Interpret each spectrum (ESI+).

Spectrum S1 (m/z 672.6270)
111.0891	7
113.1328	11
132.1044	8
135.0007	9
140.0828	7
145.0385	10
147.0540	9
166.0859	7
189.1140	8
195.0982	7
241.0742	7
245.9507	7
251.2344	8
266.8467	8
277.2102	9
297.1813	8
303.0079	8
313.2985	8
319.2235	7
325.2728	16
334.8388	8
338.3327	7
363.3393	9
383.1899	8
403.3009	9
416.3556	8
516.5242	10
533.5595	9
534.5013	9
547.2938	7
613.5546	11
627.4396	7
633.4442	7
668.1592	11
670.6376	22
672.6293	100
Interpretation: Mass differences fit C3H9N to 613.5546. Ion formula probably C42H83NNaO3+. Another ion of the same compound would help confirm this. It comes off at 723 s.

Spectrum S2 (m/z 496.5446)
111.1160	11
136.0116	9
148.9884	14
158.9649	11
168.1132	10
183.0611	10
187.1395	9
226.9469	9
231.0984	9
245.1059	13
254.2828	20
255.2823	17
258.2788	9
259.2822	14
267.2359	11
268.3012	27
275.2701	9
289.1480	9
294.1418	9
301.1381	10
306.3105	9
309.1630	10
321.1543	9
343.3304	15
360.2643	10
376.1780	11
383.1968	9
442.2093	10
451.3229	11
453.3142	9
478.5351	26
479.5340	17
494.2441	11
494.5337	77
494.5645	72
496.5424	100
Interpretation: Mass differences fit H2O to 478.5351. Small ions: 111.1160 C8H15+. Formula: undetermined. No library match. It comes off at 729 s.

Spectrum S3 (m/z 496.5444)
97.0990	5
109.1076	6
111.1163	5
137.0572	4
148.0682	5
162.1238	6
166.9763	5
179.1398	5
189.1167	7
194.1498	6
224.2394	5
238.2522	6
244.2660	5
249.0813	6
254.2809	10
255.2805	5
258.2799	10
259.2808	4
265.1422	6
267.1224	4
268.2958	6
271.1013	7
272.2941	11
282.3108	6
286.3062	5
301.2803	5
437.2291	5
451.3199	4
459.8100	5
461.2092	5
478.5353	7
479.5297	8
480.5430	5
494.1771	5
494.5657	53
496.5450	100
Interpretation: Mass differences fit H2O to 478.5353. Small ions: 111.1163 C8H15+. Formula: undetermined. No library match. It comes off at 736 s.

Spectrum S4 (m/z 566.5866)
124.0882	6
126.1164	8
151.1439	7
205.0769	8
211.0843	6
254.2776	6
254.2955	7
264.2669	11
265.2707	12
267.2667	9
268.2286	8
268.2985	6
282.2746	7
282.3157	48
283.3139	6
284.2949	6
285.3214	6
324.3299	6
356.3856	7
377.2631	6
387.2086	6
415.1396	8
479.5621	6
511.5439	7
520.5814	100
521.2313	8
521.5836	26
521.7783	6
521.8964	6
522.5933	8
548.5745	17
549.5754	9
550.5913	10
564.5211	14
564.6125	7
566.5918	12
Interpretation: Mass differences fit H2O to 548.5745, CH2O2 to 520.5814. C37H76NO2+; most likely C37H75NO2 as [M+H]+. No structure assigned. This scan alone may not settle the call. It comes off at 740 s.
Candidates for C37H75NO2 [M+H]+, with the chance of each: CCCCCCCCCCCCCCCCCCCCCCCCCCCCCCCCCCCNCC(=O)O (in silico): 0.05; 2-[di(heptadecyl)amino]propanoic acid, CCCCCCCCCCCCCCCCCN(CCCCCCCCCCCCCCCCC)C(C)C(=O)O: 0.04; CCCCCCCCCCCCCCCCCCNC(CCCCCCCCCCCCCCCCC)C(=O)O (in silico): 0.03; other: 0.88

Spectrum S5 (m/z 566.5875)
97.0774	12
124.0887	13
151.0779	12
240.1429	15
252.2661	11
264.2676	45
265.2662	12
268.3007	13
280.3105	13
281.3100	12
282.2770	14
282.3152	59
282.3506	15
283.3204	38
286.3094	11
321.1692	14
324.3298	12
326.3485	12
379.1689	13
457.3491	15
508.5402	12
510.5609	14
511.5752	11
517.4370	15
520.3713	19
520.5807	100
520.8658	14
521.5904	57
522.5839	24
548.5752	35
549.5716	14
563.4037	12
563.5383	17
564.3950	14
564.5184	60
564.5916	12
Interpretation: Mass differences fit CH2O2 to 520.5807. C37H76NO2+; most likely C37H75NO2 as [M+H]+. No structure assigned. This scan alone may not settle the call. It comes off at 743 s.
Candidates for C37H75NO2 [M+H]+, with the chance of each: CCCCCCCCCCCCCCCCCCCCCCCCCCCCCCCCCCCNCC(=O)O (in silico): 0.05; 2-[di(heptadecyl)amino]propanoic acid, CCCCCCCCCCCCCCCCCN(CCCCCCCCCCCCCCCCC)C(C)C(=O)O: 0.04; CCCCCCCCCCCCCCCCCCNC(CCCCCCCCCCCCCCCCC)C(=O)O (in silico): 0.03; other: 0.88

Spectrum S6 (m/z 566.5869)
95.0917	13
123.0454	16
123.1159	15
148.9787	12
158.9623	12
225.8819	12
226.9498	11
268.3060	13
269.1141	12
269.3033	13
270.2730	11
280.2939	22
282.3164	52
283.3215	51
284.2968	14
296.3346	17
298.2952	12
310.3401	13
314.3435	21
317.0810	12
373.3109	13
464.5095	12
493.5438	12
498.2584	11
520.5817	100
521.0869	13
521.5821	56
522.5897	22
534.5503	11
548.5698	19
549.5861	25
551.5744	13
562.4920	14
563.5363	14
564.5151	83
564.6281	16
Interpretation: Mass differences fit CH2O2 to 520.5817. Ion formula probably C37H76NO2+. This scan alone may not settle the call. It comes off at 759 s.

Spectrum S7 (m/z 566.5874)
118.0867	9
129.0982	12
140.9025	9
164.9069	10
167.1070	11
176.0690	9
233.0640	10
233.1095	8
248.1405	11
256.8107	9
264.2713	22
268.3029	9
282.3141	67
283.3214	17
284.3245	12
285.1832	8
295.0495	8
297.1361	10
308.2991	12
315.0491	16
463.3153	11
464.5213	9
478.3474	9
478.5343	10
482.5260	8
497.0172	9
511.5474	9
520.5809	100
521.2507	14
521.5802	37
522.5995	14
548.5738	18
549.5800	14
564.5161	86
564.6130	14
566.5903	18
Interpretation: Mass differences fit CO2 to 522.5995, CH2O2 to 520.5809. Ion formula probably C37H76NO2+. This scan alone may not settle the call. It comes off at 760 s.

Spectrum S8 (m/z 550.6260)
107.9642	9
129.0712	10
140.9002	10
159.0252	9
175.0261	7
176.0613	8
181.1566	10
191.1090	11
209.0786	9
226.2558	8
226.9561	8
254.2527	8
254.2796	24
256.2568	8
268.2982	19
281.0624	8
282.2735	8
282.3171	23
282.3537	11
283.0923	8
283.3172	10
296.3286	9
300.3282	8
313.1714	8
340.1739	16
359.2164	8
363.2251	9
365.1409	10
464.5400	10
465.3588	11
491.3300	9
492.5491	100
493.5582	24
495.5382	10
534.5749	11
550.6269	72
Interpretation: Main product ions: 492.5491 C34H70N+, 296.3286 C20H42N+, 268.2982 C18H38N+. Ion formula probably C38H80N+. Likely class: Organonitrogen compounds. It comes off at 780 s.

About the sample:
Source: Homo sapiens
Mass spectrometer: maXis
Clinical group: cystic fibrosis
Dose: pH 5.5
Material: cystic fibrosis sputum
Treatment: culture in medium at set pH
Study: WinCF pH Experiment Dec 2015
Repository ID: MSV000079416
